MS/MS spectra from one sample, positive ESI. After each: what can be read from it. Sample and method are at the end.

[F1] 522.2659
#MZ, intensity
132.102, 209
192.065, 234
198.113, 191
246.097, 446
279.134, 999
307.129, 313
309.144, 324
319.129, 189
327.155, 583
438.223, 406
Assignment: By mass alone: 132.102 C6H14NO2+. Formula: undetermined. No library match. Eluted at 3.2 min.

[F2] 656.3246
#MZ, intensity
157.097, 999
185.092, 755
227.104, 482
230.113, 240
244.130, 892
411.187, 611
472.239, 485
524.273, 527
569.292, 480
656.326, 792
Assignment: Tentatively CCC(C)C(NC(=O)C(CCC(=O)O)NC(=O)C1CCCN1C(=O)C1CCCN1C(=O)C(N)CO)C(=O)NC(CC(N)=O)C(=O)O or a related isomer (C28H45N7O11, [M+H]+). Likely class: Polypeptides. Confidence 0.50. Eluted at 3.1 min.
Candidates for C28H45N7O11 [M+H]+, with the chance of each: CCC(C)C(NC(=O)C(CCC(=O)O)NC(=O)C1CCCN1C(=O)C1CCCN1C(=O)C(N)CO)C(=O)NC(CC(N)=O)C(=O)O: 0.28 | something else: 0.72

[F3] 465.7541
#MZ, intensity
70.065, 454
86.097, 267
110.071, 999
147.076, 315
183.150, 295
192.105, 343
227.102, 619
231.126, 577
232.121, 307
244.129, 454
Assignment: By mass alone: 147.076 C5H11N2O3+, 86.097 C5H12N+, 70.065 C4H8N+. Formula: undetermined. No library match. Eluted at 3.6 min.

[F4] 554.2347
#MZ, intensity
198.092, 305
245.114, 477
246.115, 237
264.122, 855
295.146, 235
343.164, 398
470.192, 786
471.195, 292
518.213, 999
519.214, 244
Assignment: Neutral losses: 2 H2O to 518.213. Formula: undetermined. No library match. Eluted at 3.3 min.

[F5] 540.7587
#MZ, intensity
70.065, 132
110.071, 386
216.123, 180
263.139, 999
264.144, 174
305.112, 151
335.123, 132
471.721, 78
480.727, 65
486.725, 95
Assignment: By mass alone: 110.071 C5H8N3+, 70.065 C4H8N+. Formula: undetermined. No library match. Eluted at 3.5 min.

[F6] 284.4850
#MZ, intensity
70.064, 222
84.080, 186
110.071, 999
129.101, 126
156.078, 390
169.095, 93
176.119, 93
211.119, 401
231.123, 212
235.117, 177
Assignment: By mass alone: 84.080 C5H10N+. Formula: undetermined. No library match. Eluted at 3.0 min.

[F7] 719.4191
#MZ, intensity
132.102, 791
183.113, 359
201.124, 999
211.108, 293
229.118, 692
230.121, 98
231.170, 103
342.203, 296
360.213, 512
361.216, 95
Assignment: Ion formula probably C32H59N6O12+. Confidence 0.61. Eluted at 3.2 min.

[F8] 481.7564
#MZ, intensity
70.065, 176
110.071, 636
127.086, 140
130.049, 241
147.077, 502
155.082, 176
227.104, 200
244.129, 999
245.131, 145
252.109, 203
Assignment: By mass alone: 147.077 C5H11N2O3+, 110.071 C5H8N3+, 70.065 C4H8N+. Formula: undetermined. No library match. Eluted at 3.4 min.

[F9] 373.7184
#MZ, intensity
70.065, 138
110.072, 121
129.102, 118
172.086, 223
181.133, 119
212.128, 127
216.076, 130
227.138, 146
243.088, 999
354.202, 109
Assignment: By mass alone: 129.102 C6H13N2O+, 70.065 C4H8N+. Formula: undetermined. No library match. Eluted at 3.5 min.

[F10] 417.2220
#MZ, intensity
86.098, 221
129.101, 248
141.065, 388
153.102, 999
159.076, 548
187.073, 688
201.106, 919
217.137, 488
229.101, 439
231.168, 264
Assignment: By mass alone: 159.076 C6H11N2O3+, 141.065 C6H9N2O2+. Formula: undetermined. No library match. Eluted at 3.3 min.

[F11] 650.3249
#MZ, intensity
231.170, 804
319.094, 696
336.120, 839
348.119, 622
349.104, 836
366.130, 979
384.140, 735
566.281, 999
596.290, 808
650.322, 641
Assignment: Formula: undetermined. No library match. Eluted at 3.4 min.

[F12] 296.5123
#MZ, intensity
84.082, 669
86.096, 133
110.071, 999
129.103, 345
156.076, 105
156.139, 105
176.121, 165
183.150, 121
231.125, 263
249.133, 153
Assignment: By mass alone: 86.096 C5H12N+. Formula: undetermined. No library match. Eluted at 2.9 min.

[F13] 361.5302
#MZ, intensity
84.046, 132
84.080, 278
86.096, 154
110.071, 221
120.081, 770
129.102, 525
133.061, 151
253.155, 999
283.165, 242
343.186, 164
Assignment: By mass alone: 129.102 C6H13N2O+, 120.081 C8H10N+, 110.071 C5H8N3+. Formula: undetermined. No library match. Eluted at 3.0 min.

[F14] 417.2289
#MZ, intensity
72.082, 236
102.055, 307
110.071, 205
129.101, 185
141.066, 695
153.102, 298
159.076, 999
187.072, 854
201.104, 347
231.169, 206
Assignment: By mass alone: 159.076 C6H11N2O3+, 141.066 C6H9N2O2+, 102.055 C4H8NO2+. Formula: undetermined. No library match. Eluted at 3.4 min.

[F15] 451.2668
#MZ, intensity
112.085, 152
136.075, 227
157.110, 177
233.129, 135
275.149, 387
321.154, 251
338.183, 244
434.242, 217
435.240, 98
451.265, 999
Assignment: Tentatively Arg-Tyr-Ile, CCC(C)C(NC(=O)C(Cc1ccc(O)cc1)NC(=O)C(N)CCCN=C(N)N)C(=O)O or a related isomer (C21H34N6O5, [M+H]+). Likely class: Polypeptides. Confidence 0.51. Eluted at 2.9 min.

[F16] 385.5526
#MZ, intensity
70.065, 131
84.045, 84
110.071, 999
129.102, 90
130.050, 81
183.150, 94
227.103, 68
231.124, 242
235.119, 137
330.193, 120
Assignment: By mass alone: 129.102 C6H13N2O+, 110.071 C5H8N3+, 70.065 C4H8N+. Formula: undetermined. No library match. Eluted at 3.2 min.

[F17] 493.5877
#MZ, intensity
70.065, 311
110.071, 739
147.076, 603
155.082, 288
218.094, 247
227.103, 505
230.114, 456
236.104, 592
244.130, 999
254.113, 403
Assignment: By mass alone: 147.076 C5H11N2O3+, 110.071 C5H8N3+, 70.065 C4H8N+. Formula: undetermined. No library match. Eluted at 3.1 min.

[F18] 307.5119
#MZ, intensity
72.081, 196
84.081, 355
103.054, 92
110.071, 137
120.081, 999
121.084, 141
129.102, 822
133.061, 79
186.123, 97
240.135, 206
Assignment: By mass alone: 103.054 C8H7+, 84.081 C5H10N+, 72.081 C4H10N+. Formula: undetermined. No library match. Eluted at 3.0 min.

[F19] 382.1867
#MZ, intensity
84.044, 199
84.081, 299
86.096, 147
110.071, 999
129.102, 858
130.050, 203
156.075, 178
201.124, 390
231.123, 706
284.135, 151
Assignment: By mass alone: 129.102 C6H13N2O+, 110.071 C5H8N3+, 84.081 C5H10N+. Formula: undetermined. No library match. Eluted at 3.1 min.

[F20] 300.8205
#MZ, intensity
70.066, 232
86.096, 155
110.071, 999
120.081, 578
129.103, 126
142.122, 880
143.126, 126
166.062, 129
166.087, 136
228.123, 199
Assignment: By mass alone: 86.096 C5H12N+, 70.066 C4H8N+. Formula: undetermined. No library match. Eluted at 3.4 min.

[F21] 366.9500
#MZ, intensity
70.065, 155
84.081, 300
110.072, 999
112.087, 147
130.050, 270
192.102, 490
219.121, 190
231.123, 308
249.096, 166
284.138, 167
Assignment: By mass alone: 130.050 C5H8NO3+, 84.081 C5H10N+, 70.065 C4H8N+. Formula: undetermined. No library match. Eluted at 2.9 min.

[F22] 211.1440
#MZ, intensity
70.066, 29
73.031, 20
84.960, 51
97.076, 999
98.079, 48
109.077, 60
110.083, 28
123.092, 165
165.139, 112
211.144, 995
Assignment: Neutral losses: CH2O2 to 165.139. C11H19N2O2+; most likely C11H18N2O2 as [M+H]+. No structure assigned. A better scan would help confirm this. Confidence 0.87. Eluted at 3.3 min.

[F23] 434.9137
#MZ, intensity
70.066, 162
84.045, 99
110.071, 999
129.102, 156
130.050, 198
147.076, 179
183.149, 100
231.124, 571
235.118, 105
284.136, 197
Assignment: By mass alone: 147.076 C5H11N2O3+, 130.050 C5H8NO3+, 110.071 C5H8N3+. Formula: undetermined. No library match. Eluted at 3.1 min.

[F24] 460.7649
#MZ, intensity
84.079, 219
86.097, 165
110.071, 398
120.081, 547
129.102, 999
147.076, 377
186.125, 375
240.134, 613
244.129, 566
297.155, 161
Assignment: By mass alone: 129.102 C6H13N2O+, 120.081 C8H10N+, 110.071 C5H8N3+. Formula: undetermined. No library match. Eluted at 3.0 min.

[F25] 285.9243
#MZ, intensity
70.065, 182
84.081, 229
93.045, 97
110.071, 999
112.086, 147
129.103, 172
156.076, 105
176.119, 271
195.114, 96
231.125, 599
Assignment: By mass alone: 84.081 C5H10N+, 70.065 C4H8N+. Formula: undetermined. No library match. Eluted at 3.1 min.

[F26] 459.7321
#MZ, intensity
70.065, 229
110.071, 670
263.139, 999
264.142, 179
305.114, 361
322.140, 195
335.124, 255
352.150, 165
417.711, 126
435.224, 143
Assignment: By mass alone: 110.071 C5H8N3+, 70.065 C4H8N+. Formula: undetermined. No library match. Eluted at 3.4 min.

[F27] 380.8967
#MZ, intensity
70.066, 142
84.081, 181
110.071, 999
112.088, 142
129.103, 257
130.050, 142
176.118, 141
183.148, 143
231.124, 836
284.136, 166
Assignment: By mass alone: 129.103 C6H13N2O+, 110.071 C5H8N3+, 84.081 C5H10N+. Formula: undetermined. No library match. Eluted at 3.2 min.

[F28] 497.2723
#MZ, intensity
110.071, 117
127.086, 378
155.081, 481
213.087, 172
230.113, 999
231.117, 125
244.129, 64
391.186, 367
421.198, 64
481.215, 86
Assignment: Tentatively CCC(C)C(NC(=O)C1CCCN1C(=O)CN)C(=O)N1CCCC1C(=O)NC(CC(N)=O)C(=O)O or a related isomer (C22H36N6O7, [M+H]+). Likely class: Polypeptides. Confidence 0.51. Eluted at 3.2 min.
Candidates for C22H36N6O7 [M+H]+, with the chance of each: CCC(C)C(NC(=O)C1CCCN1C(=O)CN)C(=O)N1CCCC1C(=O)NC(CC(N)=O)C(=O)O: 0.22 | CC(C)CC(NC(=O)C1CCCN1C(=O)CN)C(=O)N1CCCC1C(=O)NC(CC(N)=O)C(=O)O (in silico): 0.06 | something else: 0.72

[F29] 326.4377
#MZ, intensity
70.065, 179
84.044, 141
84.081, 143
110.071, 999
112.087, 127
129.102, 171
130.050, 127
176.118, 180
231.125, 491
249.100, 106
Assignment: By mass alone: 110.071 C5H8N3+, 84.081 C5H10N+, 70.065 C4H8N+. Formula: undetermined. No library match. Eluted at 3.1 min.

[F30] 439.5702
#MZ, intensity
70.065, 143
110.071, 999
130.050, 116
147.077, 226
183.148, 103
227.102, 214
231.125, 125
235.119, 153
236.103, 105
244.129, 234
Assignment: By mass alone: 130.050 C5H8NO3+, 110.071 C5H8N3+, 70.065 C4H8N+. Formula: undetermined. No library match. Eluted at 3.1 min.

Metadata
Source given for the study: food metagenome
MS platform: maXis
Method: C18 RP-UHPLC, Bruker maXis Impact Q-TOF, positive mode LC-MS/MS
Extract: ethanol
Material: food and beverage
Data set: Global Foodomics dataset 3500
Repository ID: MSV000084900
